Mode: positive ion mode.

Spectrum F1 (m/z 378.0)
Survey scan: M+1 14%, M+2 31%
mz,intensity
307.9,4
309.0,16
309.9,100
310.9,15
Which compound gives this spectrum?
Ion formula probably C15H17Cl3N3O2+. The selected precursor is its M+2 isotope peak. Elutes at 3.1 min. Energy setting: 35.

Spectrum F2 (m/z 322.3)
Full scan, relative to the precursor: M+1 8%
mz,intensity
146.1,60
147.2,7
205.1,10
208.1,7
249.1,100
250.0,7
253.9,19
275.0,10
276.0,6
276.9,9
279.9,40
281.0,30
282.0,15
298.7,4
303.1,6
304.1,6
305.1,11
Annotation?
Ion formula probably C17H40NO4+. The call may need more than this one scan. Elutes at 4.5 min. Energy setting: 35.

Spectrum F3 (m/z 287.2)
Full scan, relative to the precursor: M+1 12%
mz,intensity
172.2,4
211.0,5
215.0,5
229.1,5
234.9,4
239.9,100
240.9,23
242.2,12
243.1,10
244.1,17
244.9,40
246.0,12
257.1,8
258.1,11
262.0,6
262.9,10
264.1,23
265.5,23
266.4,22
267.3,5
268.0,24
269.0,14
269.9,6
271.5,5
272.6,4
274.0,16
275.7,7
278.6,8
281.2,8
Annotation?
Ion formula probably C18H23O3+. The call may need more than this one scan. Elutes at 5.4 min. Energy setting: 35.

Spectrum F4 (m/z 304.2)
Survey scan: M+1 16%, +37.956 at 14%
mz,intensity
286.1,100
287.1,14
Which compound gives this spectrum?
Ion formula probably C12H22N3O6+. The call may need more than this one scan. Elutes at 5.4 min. Energy setting: 35.

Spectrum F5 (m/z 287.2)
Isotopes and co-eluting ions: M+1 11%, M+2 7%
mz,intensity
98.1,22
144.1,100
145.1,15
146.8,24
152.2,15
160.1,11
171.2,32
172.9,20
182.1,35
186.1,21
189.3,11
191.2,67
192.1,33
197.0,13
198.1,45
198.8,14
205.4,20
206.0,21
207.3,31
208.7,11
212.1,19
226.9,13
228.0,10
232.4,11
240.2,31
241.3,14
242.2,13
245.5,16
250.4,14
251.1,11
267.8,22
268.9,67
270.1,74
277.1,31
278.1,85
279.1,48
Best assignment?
Ion formula probably C18H23O3+. The call may need more than this one scan. Elutes at 7.0 min. Energy setting: 35.

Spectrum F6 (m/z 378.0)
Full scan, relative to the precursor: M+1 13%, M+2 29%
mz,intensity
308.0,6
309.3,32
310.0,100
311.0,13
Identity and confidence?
Ion formula probably C15H17Cl3N3O2+. The selected precursor is its M+2 isotope peak. Elutes at 10.5 min. Energy setting: 35.

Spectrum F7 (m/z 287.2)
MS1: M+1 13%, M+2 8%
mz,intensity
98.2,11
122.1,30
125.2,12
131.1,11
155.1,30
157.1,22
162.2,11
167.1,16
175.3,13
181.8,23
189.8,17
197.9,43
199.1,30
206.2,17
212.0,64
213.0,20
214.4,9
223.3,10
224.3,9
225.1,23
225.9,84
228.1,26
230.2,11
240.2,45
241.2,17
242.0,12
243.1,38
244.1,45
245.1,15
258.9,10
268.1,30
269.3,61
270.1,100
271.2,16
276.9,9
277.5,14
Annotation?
Ion formula probably C18H23O3+. The call may need more than this one scan. Elutes at 10.5 min. Energy setting: 35.

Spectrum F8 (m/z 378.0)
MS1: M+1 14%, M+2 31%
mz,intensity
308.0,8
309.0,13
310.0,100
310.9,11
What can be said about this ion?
Ion formula probably C15H17Cl3N3O2+. The selected precursor is its M+2 isotope peak. Elutes at 11.0 min. Energy setting: 35.

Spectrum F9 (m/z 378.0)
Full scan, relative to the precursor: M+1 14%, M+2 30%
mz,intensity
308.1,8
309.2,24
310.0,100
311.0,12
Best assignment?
Ion formula probably C15H17Cl3N3O2+. The selected precursor is its M+2 isotope peak. Elutes at 11.6 min. Energy setting: 35.

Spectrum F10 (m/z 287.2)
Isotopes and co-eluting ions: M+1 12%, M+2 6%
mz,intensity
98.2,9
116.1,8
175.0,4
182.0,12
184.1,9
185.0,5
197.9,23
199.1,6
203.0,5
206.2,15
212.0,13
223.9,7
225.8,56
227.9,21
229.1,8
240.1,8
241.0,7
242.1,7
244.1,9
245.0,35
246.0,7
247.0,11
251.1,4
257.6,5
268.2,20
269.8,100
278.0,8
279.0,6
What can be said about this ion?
Ion formula probably C18H23O3+. The call may need more than this one scan. Elutes at 11.8 min. Energy setting: 35.

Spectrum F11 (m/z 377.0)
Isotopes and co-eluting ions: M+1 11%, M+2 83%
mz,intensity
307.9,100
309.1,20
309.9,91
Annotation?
Ion formula probably C15H17Cl3N3O2+. The selected precursor is its M+1 isotope peak. Elutes at 13.4 min. Energy setting: 35.

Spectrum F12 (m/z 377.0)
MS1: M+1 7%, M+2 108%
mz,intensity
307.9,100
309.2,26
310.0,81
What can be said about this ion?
Ion formula probably C15H17Cl3N3O2+. The selected precursor is its M+1 isotope peak. Elutes at 14.7 min. Energy setting: 35.

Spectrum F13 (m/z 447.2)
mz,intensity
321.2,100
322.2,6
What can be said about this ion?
Reads as multiply charged ion. This ion alone may not settle the call. Estimated probability 0.90. Elutes at 15.0 min. Energy setting: 35.

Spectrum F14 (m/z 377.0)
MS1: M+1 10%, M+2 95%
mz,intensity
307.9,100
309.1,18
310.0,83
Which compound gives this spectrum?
Ion formula probably C15H17Cl3N3O2+. The selected precursor is its M+1 isotope peak. Elutes at 15.5 min. Energy setting: 35.

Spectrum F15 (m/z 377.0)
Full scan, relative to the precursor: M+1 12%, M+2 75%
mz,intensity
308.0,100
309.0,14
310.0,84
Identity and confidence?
Ion formula probably C15H17Cl3N3O2+. The selected precursor is its M+1 isotope peak. Elutes at 15.8 min. Energy setting: 35.

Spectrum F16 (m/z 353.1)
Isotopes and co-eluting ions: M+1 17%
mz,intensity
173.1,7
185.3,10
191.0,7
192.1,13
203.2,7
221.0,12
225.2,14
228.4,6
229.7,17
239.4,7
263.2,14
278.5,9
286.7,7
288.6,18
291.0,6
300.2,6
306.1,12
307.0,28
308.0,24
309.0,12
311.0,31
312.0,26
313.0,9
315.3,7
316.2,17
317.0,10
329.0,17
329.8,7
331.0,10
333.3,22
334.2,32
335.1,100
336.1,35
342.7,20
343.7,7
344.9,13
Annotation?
Ion formula probably C16H21N2O7+. The call may need more than this one scan. Elutes at 16.4 min. Energy setting: 35.

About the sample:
Source given for the study: Lotus japonicus
Acquired on: LTQ-FT (Thermo Fisher Scientific)
This injection: ecotype: B-129; organism: Lotus japonicus; tissue: flower
Study: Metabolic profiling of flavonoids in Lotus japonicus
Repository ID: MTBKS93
